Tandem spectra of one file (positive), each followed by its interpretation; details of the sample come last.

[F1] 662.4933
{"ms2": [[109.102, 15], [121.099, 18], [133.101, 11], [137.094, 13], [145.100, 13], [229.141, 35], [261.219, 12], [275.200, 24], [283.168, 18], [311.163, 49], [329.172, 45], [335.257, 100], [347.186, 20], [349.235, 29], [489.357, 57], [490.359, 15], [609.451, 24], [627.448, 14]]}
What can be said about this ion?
Tentative composition C39H68NO7+. RT 826 s.
Fragment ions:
- 109.102 C8H13+
- 133.101 C10H13+
- 275.200 C18H27O2+
- 283.168 C19H23O2+
- 311.163 C20H23O3+
- 329.172 C20H25O4+
- 335.257 C21H35O3+
- 347.186 C20H27O5+
- 349.235 C21H33O4+
- 489.357 C30H49O5+
- 609.451 C39H61O5+ (loss of 2 H2O + NH3)

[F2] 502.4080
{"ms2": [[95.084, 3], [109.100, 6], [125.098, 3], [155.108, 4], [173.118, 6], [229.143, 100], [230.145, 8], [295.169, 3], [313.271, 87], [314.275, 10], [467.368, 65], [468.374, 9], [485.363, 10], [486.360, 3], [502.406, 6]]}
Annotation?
Tentative composition C28H56NO6+. RT 826 s.
Fragment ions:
- 109.100 C8H13+
- 155.108 C9H15O2+
- 173.118 C9H17O3+
- 229.143 C12H21O4+
- 313.271 C19H37O3+
- 502.406 C28H56NO6+ (precursor)

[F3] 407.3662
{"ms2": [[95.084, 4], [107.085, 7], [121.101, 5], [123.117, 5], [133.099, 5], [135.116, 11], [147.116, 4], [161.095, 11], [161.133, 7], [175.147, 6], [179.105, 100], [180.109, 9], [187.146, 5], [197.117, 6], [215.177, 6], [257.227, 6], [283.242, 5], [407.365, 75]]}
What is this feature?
Ion formula C30H47+; adduct and structure open. A better scan would help confirm this. Some main peaks are unassigned, so the spectrum may be mixed. RT 830 s.

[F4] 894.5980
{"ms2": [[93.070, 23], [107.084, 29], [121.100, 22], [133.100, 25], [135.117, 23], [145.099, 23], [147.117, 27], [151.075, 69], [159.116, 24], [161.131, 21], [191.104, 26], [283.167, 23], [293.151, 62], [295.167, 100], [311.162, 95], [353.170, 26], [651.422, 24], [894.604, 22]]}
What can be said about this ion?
Low-mass fragments fit 147.117 C11H15+, 135.117 C10H15+, 93.070 C7H9+. RT 831 s.

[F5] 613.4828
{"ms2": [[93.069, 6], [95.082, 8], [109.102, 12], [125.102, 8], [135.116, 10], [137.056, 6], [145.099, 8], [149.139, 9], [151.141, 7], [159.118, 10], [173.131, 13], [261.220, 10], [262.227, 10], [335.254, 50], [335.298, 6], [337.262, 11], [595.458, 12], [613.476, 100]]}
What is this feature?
Low-mass fragments fit 159.118 C12H15+, 149.139 C5H17N4O+, 109.102 C8H13+. RT 833 s.

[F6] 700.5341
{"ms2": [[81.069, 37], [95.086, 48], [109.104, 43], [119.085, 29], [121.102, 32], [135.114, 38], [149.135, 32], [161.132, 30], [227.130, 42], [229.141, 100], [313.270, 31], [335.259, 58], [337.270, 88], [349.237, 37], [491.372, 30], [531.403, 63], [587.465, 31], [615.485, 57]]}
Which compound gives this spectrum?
Low-mass fragments fit 121.102 C9H13+, 119.085 C9H11+, 95.086 C7H11+. RT 834 s.

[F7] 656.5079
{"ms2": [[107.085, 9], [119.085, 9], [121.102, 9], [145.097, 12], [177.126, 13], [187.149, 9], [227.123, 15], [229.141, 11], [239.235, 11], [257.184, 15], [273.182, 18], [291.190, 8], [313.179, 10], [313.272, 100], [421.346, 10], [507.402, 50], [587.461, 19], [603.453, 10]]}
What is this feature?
Tentative composition C37H70NO8+. RT 837 s.
Fragment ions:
- 107.085 C8H11+
- 119.085 C9H11+
- 121.102 C9H13+
- 187.149 C14H19+
- 239.235 C16H31O+
- 313.179 C20H25O3+
- 313.272 C19H37O3+
- 507.402 C31H55O5+
Chance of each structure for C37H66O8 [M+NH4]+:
- Bullatalicin, CCCCCCCCCCC(O)C1CCC(C(O)CCC(O)C2CCC(CCCCCCCC(O)CC3=CC(C)OC3=O)O2)O1 14%
- Mucocin, CCCCCCCCCCC1OC(C(O)CCC(O)C2CCC(CCCCCCCC(O)CC3=CC(C)OC3=O)O2)CCC1O 5%
- not listed 81%

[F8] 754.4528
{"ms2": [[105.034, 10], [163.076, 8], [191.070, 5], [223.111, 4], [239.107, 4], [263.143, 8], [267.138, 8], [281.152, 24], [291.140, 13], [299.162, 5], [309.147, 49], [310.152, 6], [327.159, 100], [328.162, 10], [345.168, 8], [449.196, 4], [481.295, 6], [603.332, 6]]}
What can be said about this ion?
Formula candidates: C43H64NO10+, score 0.19. RT 837 s.

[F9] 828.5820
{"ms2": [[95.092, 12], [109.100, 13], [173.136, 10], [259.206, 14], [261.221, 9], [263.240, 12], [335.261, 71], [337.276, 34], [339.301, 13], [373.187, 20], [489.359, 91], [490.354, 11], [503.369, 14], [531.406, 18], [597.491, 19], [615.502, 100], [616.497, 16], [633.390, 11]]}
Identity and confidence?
Unknown. RT 839 s.

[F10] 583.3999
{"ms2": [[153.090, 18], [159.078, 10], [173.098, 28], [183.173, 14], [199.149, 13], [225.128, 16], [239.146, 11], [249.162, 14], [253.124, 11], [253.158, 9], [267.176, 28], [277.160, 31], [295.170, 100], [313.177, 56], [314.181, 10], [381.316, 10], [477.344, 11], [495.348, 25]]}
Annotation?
Tentative composition C36H55O6+. RT 839 s.
Fragment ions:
- 153.090 C9H13O2+
- 183.173 C12H23O+
- 199.149 C15H19+
- 225.128 C16H17O+
- 249.162 C19H21+
- 253.124 C17H17O2+
- 253.158 C18H21O+
- 267.176 C19H23O+
- 277.160 C20H21O+
- 295.170 C20H23O2+
- 381.316 C27H41O+
- 495.348 C32H47O4+ (loss of C4H8O2)

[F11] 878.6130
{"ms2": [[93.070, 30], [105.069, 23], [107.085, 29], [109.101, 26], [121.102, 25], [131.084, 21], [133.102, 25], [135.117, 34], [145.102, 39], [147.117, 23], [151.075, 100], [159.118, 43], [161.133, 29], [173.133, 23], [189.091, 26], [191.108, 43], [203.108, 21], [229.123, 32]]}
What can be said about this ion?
Low-mass fragments fit 173.133 C13H17+, 161.133 C12H17+, 147.117 C11H15+, 145.102 C11H13+, 135.117 C10H15+, 133.102 C10H13+, 121.102 C9H13+, 93.070 C7H9+. RT 839 s.

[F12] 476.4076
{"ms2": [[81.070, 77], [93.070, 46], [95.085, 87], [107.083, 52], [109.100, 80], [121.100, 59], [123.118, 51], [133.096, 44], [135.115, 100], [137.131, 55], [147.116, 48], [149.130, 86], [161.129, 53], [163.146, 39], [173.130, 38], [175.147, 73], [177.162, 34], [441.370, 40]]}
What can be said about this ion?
Ion C30H54NO3+, likely [M+NH4]+ of C30H50O3; structure open. RT 841 s.

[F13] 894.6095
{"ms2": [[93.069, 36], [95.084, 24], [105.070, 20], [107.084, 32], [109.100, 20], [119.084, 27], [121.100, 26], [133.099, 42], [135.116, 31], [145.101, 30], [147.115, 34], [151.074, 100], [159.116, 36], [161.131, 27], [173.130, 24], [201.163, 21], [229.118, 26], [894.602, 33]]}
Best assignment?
Low-mass fragments fit 105.070 C8H9+. RT 846 s.

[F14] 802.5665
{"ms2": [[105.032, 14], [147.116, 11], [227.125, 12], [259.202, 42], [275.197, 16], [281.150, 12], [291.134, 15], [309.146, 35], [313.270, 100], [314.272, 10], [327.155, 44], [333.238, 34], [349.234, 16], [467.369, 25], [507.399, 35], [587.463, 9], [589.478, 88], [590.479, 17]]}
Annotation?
Unknown. RT 846 s.

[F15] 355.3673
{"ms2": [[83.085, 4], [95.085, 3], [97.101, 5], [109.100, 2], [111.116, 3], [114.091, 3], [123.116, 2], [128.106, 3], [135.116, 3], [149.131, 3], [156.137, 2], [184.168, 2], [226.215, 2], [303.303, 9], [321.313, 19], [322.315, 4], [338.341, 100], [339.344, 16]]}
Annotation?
Tentative composition C22H47N2O+. RT 849 s.
Fragment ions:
- 97.101 C7H13+
- 338.341 C22H44NO+ (loss of NH3)

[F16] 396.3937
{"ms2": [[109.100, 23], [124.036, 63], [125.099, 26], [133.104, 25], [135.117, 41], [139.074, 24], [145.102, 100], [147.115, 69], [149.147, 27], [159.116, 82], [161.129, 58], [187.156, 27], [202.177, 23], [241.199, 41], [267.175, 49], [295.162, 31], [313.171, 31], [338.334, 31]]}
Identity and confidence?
Tentative composition C24H50N3O+. This ion alone may not settle the call. RT 850 s.

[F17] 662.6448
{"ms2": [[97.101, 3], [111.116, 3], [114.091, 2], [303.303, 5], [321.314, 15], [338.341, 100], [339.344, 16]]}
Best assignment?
Formula candidates: C43H84NO3+, score 0.76. Assuming C43H84NO3+: fragment formulas: 338.341 C22H44NO+, 321.314 C22H41O+, 303.303 C22H39+. RT 850 s.

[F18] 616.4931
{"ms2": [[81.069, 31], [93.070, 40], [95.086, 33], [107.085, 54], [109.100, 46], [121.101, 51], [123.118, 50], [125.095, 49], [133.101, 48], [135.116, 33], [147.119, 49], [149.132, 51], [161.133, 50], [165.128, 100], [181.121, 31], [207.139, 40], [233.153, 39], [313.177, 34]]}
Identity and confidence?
Tentative composition C38H66NO5+. RT 852 s.
Fragment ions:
- 81.069 C6H9+
- 93.070 C7H9+
- 95.086 C7H11+
- 107.085 C8H11+
- 109.100 C8H13+
- 121.101 C9H13+
- 123.118 C9H15+
- 133.101 C10H13+
- 135.116 C10H15+
- 149.132 C11H17+
- 161.133 C12H17+
- 165.128 C11H17O+
- 181.121 C11H17O2+
- 207.139 C13H19O2+
- 233.153 C15H21O2+

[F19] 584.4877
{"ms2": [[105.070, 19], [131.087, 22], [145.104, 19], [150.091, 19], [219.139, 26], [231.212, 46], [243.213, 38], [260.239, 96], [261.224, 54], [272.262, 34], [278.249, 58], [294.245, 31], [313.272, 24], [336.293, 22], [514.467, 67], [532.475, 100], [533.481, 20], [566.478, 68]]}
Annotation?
Ion C34H66NO6+, likely [M+H]+ of C34H65NO6; structure open. RT 856 s.
Fragment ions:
- 105.070 C8H9+
- 131.087 C10H11+
- 150.091 C9H12NO+
- 219.139 C14H19O2+
- 231.212 C17H27+
- 260.239 C18H30N+
- 278.249 C18H32NO+
- 294.245 C18H32NO2+
- 313.272 C19H37O3+
- 566.478 C34H64NO5+ (loss of H2O)

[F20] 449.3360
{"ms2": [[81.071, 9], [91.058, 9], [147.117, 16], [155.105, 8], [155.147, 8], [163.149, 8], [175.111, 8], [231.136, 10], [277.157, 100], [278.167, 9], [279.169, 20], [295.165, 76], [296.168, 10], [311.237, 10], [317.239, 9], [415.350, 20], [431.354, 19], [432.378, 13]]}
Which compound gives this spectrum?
Neutral losses: H2S to 415.350. Low-mass fragments fit 163.149 C12H19+, 147.117 C11H15+, 81.071 C6H9+. Formula candidates: C26H45N2O4+, score 0.40. RT 864 s.

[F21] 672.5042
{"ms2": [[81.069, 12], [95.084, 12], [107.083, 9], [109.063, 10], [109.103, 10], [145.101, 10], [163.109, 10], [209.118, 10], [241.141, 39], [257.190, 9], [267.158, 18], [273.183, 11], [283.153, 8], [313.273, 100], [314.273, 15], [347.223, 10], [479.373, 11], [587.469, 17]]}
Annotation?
Low-mass fragments fit 145.101 C11H13+. RT 864 s.

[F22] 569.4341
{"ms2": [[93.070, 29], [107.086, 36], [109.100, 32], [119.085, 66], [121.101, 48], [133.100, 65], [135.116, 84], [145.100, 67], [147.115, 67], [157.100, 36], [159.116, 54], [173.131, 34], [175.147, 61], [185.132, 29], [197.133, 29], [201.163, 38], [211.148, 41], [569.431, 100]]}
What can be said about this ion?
[M+H]+ of C40H56O2; a weak lead is Zeaxanthin, CC(C=CC=C(C)C=CC1=C(C)CC(O)CC1(C)C)=CC=CC=C(C)C=CC=C(C)C=CC1=C(C)CC(O)CC1(C)C or something close to it. RT 864 s.
Fragment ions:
- 93.070 C7H9+
- 107.086 C8H11+
- 109.100 C8H13+
- 119.085 C9H11+
- 121.101 C9H13+
- 133.100 C10H13+
- 135.116 C10H15+
- 145.100 C11H13+
- 157.100 C12H13+
- 159.116 C12H15+
- 175.147 C13H19+
- 185.132 C14H17+
- 197.133 C15H17+
- 201.163 C15H21+
- 211.148 C16H19+
- 569.431 C40H57O2+ (precursor)
Chance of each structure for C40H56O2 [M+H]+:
- Zeaxanthin, CC(C=CC=C(C)C=CC1=C(C)CC(O)CC1(C)C)=CC=CC=C(C)C=CC=C(C)C=CC1=C(C)CC(O)CC1(C)C 49%
- not listed 51%

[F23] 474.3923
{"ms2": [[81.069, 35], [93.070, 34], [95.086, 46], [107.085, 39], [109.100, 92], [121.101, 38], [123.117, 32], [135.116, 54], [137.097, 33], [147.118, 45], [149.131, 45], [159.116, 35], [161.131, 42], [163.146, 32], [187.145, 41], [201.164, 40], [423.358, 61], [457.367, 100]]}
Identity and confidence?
Ion C30H52NO3+, likely [M+NH4]+ of C30H48O3; structure open. RT 869 s.
Fragment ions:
- 81.069 C6H9+
- 93.070 C7H9+
- 95.086 C7H11+
- 107.085 C8H11+
- 109.100 C8H13+
- 121.101 C9H13+
- 123.117 C9H15+
- 135.116 C10H15+
- 137.097 C9H13O+
- 149.131 C11H17+
- 159.116 C12H15+
- 161.131 C12H17+
- 201.164 C15H21+
- 457.367 C30H49O3+ (loss of NH3)

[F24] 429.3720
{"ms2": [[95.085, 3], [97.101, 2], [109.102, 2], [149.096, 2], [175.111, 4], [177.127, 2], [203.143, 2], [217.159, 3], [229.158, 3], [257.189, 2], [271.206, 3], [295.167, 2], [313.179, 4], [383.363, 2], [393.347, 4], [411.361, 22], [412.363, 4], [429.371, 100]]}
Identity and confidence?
Ion C29H49O2+, likely [M+H]+ of C29H48O2; structure open. RT 872 s.
Fragment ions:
- 95.085 C7H11+
- 97.101 C7H13+
- 109.102 C8H13+
- 149.096 C10H13O+
- 175.111 C12H15O+
- 177.127 C12H17O+
- 203.143 C14H19O+
- 217.159 C15H21O+
- 229.158 C16H21O+
- 257.189 C18H25O+
- 271.206 C19H27O+
- 411.361 C29H47O+ (loss of H2O)
- 429.371 C29H49O2+ (precursor)
Chance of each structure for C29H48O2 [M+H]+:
- CCC(CCC(C)C1CCC2C3C(=O)C=C4CC(O)CCC4(C)C3CCC12C)C(C)C 10%
- CCC(CCC(C)C1CCC2C3C(C=O)=C4CC(O)CCC4(C)C3CCC12C)C(C)C 8%
- Stigmastane-3,6-dione, CCC(CCC(C)C1CCC2C3CC(=O)C4CC(=O)CCC4(C)C3CCC12C)C(C)C 4%
- not listed 78%

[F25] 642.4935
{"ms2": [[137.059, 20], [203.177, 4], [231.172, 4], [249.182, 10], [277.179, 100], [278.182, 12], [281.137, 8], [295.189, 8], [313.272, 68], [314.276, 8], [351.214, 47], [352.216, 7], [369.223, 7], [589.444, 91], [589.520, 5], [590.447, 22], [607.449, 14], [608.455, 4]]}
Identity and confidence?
Ion C36H68NO8+, likely [M+NH4]+ of C36H64O8; structure open. RT 875 s.
Fragment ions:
- 137.059 C8H9O2+
- 277.179 C17H25O3+
- 281.137 C15H21O5+
- 295.189 C17H27O4+
- 313.272 C19H37O3+
- 351.214 C20H31O5+
- 589.444 C36H61O6+ (loss of 2 H2O + NH3)

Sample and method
Species: Euphorbia cyparissias
Acquired on: Maxis II q-TOF
Preparation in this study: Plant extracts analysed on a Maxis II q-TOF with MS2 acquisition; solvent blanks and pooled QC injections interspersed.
Title: Various plant parts
